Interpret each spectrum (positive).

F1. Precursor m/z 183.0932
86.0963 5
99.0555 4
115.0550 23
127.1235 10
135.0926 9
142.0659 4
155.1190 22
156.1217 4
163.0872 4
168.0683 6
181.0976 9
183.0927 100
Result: [M+H]+ of C12H10N2, probably Harman, Cc1nccc2c1[nH]c1ccccc12. tR 3.0 min.

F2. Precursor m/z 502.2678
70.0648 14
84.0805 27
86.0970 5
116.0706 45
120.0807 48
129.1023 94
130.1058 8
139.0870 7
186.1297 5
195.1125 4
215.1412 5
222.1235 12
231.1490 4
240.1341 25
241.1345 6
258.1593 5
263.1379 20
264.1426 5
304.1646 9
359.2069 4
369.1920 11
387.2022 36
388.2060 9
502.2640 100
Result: By mass alone: 139.0870 C7H11N2O+, 129.1023 C6H13N2O+, 120.0807 C8H10N+, 116.0706 C5H10NO2+, 86.0970 C5H12N+, 84.0805 C5H10N+, 70.0648 C4H8N+. Commonly read as 120.0807 (phenylalanine immonium), 84.0805 (lysine or pipecolate immonium), 70.0648 (proline immonium), though other structures fit. Formula: undetermined. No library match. tR 4.1 min.

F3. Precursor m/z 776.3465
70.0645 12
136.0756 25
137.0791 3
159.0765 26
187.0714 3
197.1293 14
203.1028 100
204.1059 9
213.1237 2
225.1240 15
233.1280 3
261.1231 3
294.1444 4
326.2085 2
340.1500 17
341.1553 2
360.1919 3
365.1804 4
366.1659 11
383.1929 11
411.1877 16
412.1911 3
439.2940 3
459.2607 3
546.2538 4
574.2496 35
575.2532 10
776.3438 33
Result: Ion C35H50N7O13+, likely [M+H]+ of C35H49N7O13; structure open. Likely class: Polypeptides. tR 4.8 min.
Assigned peaks: 776.3438 C35H50N7O13+ precursor; 366.1659 C17H24N3O6+; 225.1240 C11H17N2O3+; 203.1028 C8H15N2O4+; 197.1293 C10H17N2O2+; 159.0765 C6H11N2O3+; 136.0756 C8H10NO+; 70.0645 C4H8N+
Ranked candidates for C35H49N7O13 [M+H]+: CC(C)CC(NC(=O)C1CCC(=O)N1)C(=O)NC(CC(=O)O)C(=O)NC(C)C(=O)NC(Cc1ccc(O)cc1)C(=O)N1CCCC1C(=O)NC(CO)C(=O)O (in silico) (13%); CCC(C)C(NC(=O)C1CCC(=O)N1)C(=O)NC(CC(=O)O)C(=O)NC(C)C(=O)NC(Cc1ccc(O)cc1)C(=O)N1CCCC1C(=O)NC(CO)C(=O)O (in silico) (5%); not listed (82%)

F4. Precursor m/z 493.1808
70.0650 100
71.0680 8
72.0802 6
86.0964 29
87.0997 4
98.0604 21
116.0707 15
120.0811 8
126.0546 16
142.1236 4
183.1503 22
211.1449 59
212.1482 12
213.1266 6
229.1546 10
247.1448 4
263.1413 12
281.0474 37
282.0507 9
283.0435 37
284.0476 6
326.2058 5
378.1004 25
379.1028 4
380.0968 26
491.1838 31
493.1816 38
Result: By mass alone: 120.0811 C8H10N+, 116.0707 C5H10NO2+, 98.0604 C5H8NO+, 86.0964 C5H12N+, 70.0650 C4H8N+. Commonly read as 86.0964 (leucine or isoleucine immonium), 70.0650 (proline immonium), though other structures fit. Formula: undetermined. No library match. tR 5.3 min.

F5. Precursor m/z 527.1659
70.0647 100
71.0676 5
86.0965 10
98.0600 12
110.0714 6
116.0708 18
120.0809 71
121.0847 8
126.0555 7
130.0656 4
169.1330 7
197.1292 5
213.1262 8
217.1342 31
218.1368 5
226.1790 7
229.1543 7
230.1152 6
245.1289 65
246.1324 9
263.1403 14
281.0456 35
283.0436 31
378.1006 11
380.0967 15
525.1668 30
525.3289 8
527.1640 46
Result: By mass alone: 126.0555 C6H8NO2+, 120.0809 C8H10N+, 116.0708 C5H10NO2+, 110.0714 C5H8N3+, 98.0600 C5H8NO+, 86.0965 C5H12N+, 70.0647 C4H8N+. Commonly read as 120.0809 (phenylalanine immonium), 70.0647 (proline immonium), though other structures fit. Formula: undetermined. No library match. tR 5.6 min.

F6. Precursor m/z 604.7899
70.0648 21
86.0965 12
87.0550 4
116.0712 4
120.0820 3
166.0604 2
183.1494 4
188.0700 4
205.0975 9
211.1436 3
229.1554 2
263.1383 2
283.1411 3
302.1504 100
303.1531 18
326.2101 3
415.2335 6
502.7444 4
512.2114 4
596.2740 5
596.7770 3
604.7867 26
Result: By mass alone: 86.0965 C5H12N+, 70.0648 C4H8N+. Commonly read as 70.0648 (proline immonium), though other structures fit. Formula: undetermined. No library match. tR 6.0 min.

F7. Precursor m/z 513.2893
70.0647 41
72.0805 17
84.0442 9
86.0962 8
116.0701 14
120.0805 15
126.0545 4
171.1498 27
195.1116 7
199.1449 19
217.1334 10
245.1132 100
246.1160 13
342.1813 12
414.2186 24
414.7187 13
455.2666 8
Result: By mass alone: 171.1498 C9H19N2O+, 120.0805 C8H10N+, 86.0962 C5H12N+, 84.0442 C4H6NO+, 72.0805 C4H10N+, 70.0647 C4H8N+. Commonly read as 70.0647 (proline immonium), though other structures fit. Formula: undetermined. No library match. tR 6.1 min.

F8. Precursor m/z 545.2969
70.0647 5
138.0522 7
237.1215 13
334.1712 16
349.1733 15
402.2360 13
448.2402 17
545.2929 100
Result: Ion C26H42N4NaO7+, likely [M+Na]+ of C26H42N4O7; structure open. tR 8.2 min.
Assigned peaks: 545.2929 C26H42N4NaO7+ precursor; 402.2360 C20H33N3NaO4+; 237.1215 C10H18N2NaO3+; 70.0647 C4H8N+

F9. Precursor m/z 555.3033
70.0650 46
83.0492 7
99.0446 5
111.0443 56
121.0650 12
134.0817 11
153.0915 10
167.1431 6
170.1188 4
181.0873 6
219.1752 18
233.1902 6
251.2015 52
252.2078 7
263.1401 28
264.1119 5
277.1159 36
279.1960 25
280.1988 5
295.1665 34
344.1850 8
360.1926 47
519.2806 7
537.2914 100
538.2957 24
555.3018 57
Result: Mass differences fit H2O to 537.2914. By mass alone: 134.0817 C5H12NO3+, 121.0650 C8H9O+, 111.0443 C6H7O2+, 99.0446 C5H7O2+, 83.0492 C5H7O+, 70.0650 C4H8N+. Commonly read as 70.0650 (proline immonium), though other structures fit. Formula candidates: C26H43N4O9+ 0.20; C24H44N4NaO9+ 0.15. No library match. tR 8.7 min.

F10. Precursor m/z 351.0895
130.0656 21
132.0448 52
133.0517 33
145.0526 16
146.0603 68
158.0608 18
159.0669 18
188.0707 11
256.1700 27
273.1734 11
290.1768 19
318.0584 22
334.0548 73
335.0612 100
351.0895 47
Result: Ion formula probably C20H16NO3S+. What was isolated is the M+1 isotope of that ion. tR 9.5 min.

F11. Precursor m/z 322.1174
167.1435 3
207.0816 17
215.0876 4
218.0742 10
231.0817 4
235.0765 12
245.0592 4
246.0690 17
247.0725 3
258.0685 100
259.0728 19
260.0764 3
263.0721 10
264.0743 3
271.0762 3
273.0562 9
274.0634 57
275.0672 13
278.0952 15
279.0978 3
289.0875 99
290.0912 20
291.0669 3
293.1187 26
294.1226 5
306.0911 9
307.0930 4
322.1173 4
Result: Ion C20H17O4+, likely [M+H]+ of C20H16O4; structure open. What was isolated is the M+1 isotope of that ion. tR 10.7 min.

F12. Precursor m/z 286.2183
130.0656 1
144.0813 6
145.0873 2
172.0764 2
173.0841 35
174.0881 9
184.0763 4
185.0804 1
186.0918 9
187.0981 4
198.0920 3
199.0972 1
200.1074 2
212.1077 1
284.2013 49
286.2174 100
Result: Ion formula C19H28NO+; adduct and structure open. tR 11.5 min.

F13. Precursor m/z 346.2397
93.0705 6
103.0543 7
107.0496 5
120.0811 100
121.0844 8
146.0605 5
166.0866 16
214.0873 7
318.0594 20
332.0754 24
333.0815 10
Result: Ion C21H32NO3+, likely [M+H]+ of C21H31NO3; structure open. tR 11.9 min.
Assigned peaks: 166.0866 C9H12NO2+; 146.0605 C9H8NO+; 120.0811 C8H10N+; 107.0496 C7H7O+; 103.0543 C8H7+; 93.0705 C7H9+

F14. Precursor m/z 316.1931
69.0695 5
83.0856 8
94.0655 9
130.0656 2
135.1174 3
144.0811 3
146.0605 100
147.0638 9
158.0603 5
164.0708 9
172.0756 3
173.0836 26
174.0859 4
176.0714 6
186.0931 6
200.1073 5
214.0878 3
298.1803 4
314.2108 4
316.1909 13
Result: Ion C19H26NO3+, likely [M+H]+ of C19H25NO3; structure open. This scan alone may not settle the call. tR 12.4 min.
Assigned peaks: 316.1909 C19H26NO3+ precursor; 298.1803 C19H24NO2+ (loss of H2O); 200.1073 C13H14NO+; 176.0714 C10H10NO2+; 173.0836 C11H11NO+•; 164.0708 C9H10NO2+; 158.0603 C10H8NO+; 146.0605 C9H8NO+; 94.0655 C6H8N+; 83.0856 C6H11+; 69.0695 C5H9+

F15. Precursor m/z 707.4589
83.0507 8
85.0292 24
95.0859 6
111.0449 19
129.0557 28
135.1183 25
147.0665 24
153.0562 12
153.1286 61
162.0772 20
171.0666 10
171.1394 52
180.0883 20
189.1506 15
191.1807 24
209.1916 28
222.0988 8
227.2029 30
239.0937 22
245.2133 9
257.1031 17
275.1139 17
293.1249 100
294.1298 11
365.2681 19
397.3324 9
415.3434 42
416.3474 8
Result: Ion C36H67O13+, likely [M+H]+ of C36H66O13; structure open. Another ion of the same compound would help confirm this. tR 14.5 min.
Assigned peaks: 415.3434 C24H47O5+; 397.3324 C24H45O4+; 365.2681 C22H37O4+; 293.1249 C12H21O8+; 275.1139 C12H19O7+; 257.1031 C12H17O6+; 191.1807 C14H23+; 153.1286 C10H17O+; 147.0665 C6H11O4+; 129.0557 C6H9O3+; 111.0449 C6H7O2+; 95.0859 C7H11+; 85.0292 C4H5O2+

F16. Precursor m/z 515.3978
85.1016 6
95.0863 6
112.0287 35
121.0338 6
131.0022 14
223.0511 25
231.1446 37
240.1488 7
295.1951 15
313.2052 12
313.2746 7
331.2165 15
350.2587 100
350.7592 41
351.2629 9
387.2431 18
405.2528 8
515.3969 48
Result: By mass alone: 95.0863 C7H11+, 85.1016 C6H13+. Formula: undetermined. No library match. tR 14.7 min.

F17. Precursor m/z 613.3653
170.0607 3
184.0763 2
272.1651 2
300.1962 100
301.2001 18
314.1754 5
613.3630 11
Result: Formula candidates: C30H53N4O7S+ 0.15. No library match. tR 16.3 min.

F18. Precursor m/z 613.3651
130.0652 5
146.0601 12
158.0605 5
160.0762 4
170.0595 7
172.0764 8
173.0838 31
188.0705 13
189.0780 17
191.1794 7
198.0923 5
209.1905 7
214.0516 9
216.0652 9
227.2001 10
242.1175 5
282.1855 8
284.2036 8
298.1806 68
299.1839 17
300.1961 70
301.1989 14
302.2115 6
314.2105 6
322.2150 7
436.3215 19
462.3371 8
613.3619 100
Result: By mass alone: 130.0652 C9H8N+. Formula candidates: C30H53N4O7S+ 0.08. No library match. tR 17.6 min.

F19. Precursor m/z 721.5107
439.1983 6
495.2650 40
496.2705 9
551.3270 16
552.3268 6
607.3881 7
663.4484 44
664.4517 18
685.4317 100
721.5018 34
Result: Ion formula probably C44H70N2O4P+. Another ion of the same compound would help confirm this. tR 22.3 min.

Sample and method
Organism or sample type: Burkholderia thailandensis
Instrument: impact II
Study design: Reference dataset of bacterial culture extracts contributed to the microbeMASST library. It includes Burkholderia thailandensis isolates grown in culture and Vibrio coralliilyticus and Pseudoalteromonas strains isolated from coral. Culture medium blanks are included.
Extract: ethyl acetate (100%)
Material: bacterial culture extract
Accession: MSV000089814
